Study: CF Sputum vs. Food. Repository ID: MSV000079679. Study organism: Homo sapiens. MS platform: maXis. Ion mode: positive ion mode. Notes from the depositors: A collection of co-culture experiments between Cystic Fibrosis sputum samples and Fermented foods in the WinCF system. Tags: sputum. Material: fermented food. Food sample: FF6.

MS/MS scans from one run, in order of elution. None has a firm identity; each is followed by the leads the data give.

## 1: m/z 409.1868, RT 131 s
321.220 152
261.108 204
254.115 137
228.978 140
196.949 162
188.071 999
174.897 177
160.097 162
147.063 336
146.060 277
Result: Tentative composition C22H25N4O4+. Confidence 0.57.
Fragment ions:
- 254.115: C11H16N3O4+
- 188.071: C11H10NO2+
- 160.097: C7H14NO3+
- 146.060: C9H8NO+

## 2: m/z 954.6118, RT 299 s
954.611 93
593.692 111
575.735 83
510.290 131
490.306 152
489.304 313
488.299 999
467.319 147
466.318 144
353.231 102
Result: Ion formula C52H86N2NaO12+; adduct and structure open. What was isolated is the M+1 isotope of that ion. Confidence 0.97.

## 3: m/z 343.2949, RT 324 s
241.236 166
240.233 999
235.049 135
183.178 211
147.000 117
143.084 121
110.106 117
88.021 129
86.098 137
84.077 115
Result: Tentative composition C19H39N2O3+.

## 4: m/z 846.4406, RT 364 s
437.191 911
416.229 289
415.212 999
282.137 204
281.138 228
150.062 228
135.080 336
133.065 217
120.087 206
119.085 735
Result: Fragments with one fitting formula: 119.085 C9H11+. No formula scored well. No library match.

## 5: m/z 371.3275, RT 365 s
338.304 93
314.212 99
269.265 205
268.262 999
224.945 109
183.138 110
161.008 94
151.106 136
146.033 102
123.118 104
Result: Ion formula C21H43N2O3+; adduct and structure open. A better scan would help confirm this.

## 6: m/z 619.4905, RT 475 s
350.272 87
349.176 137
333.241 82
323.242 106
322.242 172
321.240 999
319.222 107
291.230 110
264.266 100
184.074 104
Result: Tentative composition C36H68NaO6+. A better scan would help confirm this. Confidence 0.77.
Fragment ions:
- 333.241: C19H34NaO3+
- 321.240: C18H34NaO3+
- 291.230: C17H32NaO2+

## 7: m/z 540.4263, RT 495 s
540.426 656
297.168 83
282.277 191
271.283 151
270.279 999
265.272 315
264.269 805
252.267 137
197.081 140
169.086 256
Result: Tentative composition C31H58NO6+. Confidence 0.81.
Fragment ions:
- 540.426: C31H58NO6+ (precursor)
- 270.279: C17H36NO+
- 264.269: C18H34N+
- 197.081: C10H13O4+
- 169.086: C9H13O3+

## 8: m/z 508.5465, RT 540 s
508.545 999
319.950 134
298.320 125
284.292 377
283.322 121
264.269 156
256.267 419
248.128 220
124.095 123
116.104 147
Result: Tentative composition C34H70NO+. A better scan would help confirm this. Much of the strong signal is not assigned to this ion.
